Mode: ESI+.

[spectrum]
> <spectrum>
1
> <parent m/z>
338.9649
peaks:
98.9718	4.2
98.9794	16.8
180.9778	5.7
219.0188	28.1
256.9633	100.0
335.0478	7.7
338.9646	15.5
Reads as inorganic or metal-containing ion. RT = 10.8 min

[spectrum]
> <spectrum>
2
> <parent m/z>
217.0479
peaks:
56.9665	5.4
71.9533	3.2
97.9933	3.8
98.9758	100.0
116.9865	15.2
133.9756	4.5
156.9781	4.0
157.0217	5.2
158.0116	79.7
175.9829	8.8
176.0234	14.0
Formula candidates: C7H10ClN4O2+, score 0.37. RT = 10.9 min

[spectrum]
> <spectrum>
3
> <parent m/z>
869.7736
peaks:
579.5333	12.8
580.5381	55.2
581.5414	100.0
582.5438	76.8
Tentative composition C53H103O8+. What was isolated is the M+2 isotope of that ion. RT = 10.9 min

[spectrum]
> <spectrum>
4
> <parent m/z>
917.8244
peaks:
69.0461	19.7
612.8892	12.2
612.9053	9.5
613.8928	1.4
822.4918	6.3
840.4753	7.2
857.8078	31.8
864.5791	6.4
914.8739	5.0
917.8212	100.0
Neutral losses: C2H4O2 to 857.8078. Low-mass fragments fit 69.0461 C3H5N2+. RT = 11.0 min

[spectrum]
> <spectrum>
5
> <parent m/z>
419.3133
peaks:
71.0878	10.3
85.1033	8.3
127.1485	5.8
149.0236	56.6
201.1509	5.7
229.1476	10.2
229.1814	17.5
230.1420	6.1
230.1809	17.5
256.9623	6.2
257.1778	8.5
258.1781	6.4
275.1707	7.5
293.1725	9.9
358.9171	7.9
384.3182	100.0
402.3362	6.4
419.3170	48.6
Ion C26H43O4+, likely [M+H]+ of C26H42O4; structure open. RT = 11.1 min

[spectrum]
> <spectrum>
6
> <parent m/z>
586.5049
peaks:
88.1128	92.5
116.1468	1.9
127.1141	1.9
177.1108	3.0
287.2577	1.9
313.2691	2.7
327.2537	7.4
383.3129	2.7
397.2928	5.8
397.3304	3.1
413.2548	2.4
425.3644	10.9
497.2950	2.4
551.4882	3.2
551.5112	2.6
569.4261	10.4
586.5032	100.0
Ion formula C34H68NO6+; adduct and structure open. Likely class: Glycerolipids. A better scan would help confirm this. RT = 11.3 min.
Peak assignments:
327.2537 = C19H35O4+
425.3644 = C26H49O4+
586.5032 = precursor

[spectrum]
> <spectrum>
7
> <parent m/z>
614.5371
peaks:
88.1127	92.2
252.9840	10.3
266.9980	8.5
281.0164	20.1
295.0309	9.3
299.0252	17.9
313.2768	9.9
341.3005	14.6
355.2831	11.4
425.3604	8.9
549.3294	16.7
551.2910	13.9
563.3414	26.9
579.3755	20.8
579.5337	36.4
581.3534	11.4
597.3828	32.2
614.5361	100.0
Low-mass fragments fit 88.1127 C5H14N+. RT = 11.3 min

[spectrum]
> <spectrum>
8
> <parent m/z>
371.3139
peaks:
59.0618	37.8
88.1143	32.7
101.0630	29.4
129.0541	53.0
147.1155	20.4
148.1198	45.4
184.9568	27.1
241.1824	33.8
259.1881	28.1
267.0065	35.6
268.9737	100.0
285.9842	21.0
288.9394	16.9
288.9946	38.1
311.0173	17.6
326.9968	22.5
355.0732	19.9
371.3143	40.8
Tentative composition C22H43O4+. This spectrum alone may not be enough to confirm it. RT = 11.3 min

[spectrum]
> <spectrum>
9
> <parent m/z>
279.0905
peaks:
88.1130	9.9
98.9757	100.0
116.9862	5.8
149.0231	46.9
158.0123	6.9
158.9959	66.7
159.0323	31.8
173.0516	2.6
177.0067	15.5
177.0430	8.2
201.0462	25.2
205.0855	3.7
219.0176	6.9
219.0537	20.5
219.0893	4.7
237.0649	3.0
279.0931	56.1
Reads as metal adduct ion. RT = 11.4 min

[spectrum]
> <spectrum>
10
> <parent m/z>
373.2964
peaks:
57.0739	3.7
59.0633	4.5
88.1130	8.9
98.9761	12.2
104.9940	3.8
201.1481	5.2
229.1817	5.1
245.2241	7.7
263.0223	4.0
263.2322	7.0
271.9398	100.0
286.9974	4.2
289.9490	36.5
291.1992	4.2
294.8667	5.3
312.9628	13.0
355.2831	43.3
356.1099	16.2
Tentative composition C21H41O5+. Much of the strong signal is not assigned to this ion. RT = 12.1 min

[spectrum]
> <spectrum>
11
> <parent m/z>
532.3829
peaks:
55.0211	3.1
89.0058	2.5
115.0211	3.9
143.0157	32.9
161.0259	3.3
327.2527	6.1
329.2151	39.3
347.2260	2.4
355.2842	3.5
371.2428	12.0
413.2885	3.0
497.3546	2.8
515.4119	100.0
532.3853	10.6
Tentative composition C28H54NO8+. Much of the strong signal is not assigned to this ion. RT = 12.9 min

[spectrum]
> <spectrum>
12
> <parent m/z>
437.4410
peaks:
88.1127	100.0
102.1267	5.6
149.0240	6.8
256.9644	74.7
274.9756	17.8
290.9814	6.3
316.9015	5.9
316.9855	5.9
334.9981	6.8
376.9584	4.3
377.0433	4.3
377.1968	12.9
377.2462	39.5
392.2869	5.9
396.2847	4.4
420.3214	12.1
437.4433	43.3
Low-mass fragments fit 102.1267 C6H16N+, 88.1127 C5H14N+. RT = 13.1 min

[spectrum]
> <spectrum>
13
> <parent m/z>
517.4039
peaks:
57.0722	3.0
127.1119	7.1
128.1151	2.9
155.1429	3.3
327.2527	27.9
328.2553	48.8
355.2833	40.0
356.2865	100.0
Formula candidates: C28H57N2O4S+, score 0.09. RT = 14.1 min

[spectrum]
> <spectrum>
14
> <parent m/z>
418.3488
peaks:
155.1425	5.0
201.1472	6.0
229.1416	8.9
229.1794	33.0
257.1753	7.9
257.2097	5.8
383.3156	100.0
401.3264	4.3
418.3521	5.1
Formula candidates: C23H48NO5+, score 0.17. RT = 14.4 min

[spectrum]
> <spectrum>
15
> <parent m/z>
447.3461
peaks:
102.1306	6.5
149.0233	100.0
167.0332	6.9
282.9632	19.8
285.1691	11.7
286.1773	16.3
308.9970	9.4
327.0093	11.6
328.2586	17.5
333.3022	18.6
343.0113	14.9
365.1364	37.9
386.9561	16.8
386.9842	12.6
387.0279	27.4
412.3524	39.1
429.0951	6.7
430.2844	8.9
Tentative composition C28H47O4+. RT = 14.6 min

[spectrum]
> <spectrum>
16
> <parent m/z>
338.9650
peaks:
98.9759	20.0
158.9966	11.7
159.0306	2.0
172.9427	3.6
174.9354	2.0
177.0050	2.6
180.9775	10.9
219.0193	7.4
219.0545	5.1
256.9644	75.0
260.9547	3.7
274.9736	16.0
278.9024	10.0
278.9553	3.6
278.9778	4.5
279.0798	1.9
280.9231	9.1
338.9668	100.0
Reads as inorganic or metal-containing ion. RT = 15.0 min

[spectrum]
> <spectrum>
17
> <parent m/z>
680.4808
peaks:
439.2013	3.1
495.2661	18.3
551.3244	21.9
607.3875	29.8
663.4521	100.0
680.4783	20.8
[M+NH4]+ of C42H63O4P; probably Tris(2,4-di-tert-butylphenyl)phosphate, CC(C)(C)c1ccc(OP(=O)(Oc2ccc(C(C)(C)C)cc2C(C)(C)C)Oc2ccc(C(C)(C)C)cc2C(C)(C)C)c(C(C)(C)C)c1 or a near isomer. RT = 16.0 min.
Structure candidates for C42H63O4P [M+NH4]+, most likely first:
Tris(2,4-di-tert-butylphenyl)phosphate, CC(C)(C)c1ccc(OP(=O)(Oc2ccc(C(C)(C)C)cc2C(C)(C)C)Oc2ccc(C(C)(C)C)cc2C(C)(C)C)c(C(C)(C)C)c1, p=36%
tris(3,5-ditert-butylphenyl) phosphate, CC(C)(C)c1cc(OP(=O)(Oc2cc(C(C)(C)C)cc(C(C)(C)C)c2)Oc2cc(C(C)(C)C)cc(C(C)(C)C)c2)cc(C(C)(C)C)c1, p=4%
something else, p=60%
Peak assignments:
495.2661 = C30H40O4P+
551.3244 = C34H48O4P+
607.3875 = C38H56O4P+ (C4H11N lost)
663.4521 = C42H64O4P+ (NH3 lost)
680.4783 = precursor

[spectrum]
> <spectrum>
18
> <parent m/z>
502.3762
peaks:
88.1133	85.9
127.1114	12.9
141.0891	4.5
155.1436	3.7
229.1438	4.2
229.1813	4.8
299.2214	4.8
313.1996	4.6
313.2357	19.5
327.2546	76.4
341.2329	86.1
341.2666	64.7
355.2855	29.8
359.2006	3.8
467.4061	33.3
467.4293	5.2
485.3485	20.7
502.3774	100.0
Neutral losses: NH3 to 485.3485. Low-mass fragments fit 88.1133 C5H14N+. Formula candidates: C27H52NO7+, score 0.28. RT = 16.3 min

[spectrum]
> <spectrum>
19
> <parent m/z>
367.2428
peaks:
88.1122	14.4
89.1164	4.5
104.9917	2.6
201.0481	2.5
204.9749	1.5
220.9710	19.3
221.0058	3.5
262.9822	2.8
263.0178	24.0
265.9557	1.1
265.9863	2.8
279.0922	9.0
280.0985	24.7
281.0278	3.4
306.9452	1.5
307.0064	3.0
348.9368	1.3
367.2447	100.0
Tentative composition C19H36NaO5+. Another ion of the same compound would help confirm this. RT = 16.5 min

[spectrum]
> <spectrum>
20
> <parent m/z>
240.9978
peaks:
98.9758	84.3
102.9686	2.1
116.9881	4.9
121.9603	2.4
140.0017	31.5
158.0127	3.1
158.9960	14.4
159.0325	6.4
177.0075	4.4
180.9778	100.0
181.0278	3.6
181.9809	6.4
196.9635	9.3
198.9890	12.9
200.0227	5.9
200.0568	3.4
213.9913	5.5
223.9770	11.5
Neutral losses: C2H2O to 198.9890, C2H4O2 to 180.9778. RT = 16.6 min

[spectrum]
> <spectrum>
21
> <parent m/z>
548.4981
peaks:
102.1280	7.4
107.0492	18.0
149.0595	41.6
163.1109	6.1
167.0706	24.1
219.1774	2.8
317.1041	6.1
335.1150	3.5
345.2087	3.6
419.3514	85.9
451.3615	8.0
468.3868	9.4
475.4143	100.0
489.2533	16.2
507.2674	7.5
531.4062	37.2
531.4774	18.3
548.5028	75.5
[M+NH4]+ of C35H62O3; probably Irganox 1076, CCCCCCCCCCCCCCCCCCOC(=O)CCc1cc(C(C)(C)C)c(O)c(C(C)(C)C)c1 or a near isomer. RT = 16.7 min.
Structure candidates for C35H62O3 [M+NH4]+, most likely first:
Irganox 1076, CCCCCCCCCCCCCCCCCCOC(=O)CCc1cc(C(C)(C)C)c(O)c(C(C)(C)C)c1, p=37%
octadecyl 3-(2,3-ditert-butyl-4-hydroxyphenyl)propanoate, CCCCCCCCCCCCCCCCCCOC(=O)CCc1ccc(O)c(C(C)(C)C)c1C(C)(C)C, p=3%
something else, p=60%
Peak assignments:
107.0492 = C7H7O+
149.0595 = C9H9O2+
163.1109 = C11H15O+
167.0706 = C9H11O3+
419.3514 = C27H47O3+
475.4143 = C31H55O3+ (C4H11N lost)
531.4774 = C35H63O3+ (NH3 lost)
548.5028 = precursor

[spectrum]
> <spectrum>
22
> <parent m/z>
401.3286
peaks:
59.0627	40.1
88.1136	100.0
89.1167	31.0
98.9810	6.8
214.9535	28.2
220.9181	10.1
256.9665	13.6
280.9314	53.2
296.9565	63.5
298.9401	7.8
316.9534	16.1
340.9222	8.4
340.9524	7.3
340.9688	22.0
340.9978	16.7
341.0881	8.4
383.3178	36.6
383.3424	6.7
Neutral losses: H2O to 383.3178. Low-mass fragments fit 88.1136 C5H14N+. RT = 16.9 min

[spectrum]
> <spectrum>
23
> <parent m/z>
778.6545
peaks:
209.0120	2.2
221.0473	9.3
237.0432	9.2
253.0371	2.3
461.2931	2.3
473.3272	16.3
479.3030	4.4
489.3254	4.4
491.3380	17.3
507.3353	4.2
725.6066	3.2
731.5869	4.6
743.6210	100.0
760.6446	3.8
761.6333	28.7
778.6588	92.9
Neutral losses: NH3 to 761.6333, H2O + NH3 to 743.6210. RT = 17.6 min

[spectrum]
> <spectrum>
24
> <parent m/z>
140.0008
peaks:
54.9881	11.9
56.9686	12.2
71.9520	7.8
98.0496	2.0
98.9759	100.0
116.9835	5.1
Reads as inorganic or metal-containing ion. RT = 18.0 min

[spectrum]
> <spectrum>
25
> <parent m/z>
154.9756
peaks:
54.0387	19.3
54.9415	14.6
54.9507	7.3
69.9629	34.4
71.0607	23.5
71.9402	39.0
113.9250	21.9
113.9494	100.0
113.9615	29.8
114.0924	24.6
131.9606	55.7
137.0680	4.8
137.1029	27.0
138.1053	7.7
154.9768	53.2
Reads as inorganic or metal-containing ion. RT = 18.2 min

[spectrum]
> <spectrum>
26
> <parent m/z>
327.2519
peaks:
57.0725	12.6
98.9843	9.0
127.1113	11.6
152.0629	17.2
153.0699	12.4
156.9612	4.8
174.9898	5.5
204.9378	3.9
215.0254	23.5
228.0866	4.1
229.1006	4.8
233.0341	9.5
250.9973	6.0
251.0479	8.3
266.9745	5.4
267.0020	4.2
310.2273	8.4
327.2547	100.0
Tentative composition C19H35O4+. May be an in-source fragment. RT = 18.2 min

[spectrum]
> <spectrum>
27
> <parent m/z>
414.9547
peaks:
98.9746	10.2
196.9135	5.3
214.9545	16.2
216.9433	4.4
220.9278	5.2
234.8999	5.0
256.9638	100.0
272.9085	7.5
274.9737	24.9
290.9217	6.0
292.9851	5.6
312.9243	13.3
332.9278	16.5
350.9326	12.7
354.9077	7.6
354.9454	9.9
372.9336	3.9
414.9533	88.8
Reads as inorganic or metal-containing ion. RT = 18.3 min

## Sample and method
Sample origin: Homo sapiens
Clinical group: epiretinal membrane
Material: vitreous body
Method: positive mode
Data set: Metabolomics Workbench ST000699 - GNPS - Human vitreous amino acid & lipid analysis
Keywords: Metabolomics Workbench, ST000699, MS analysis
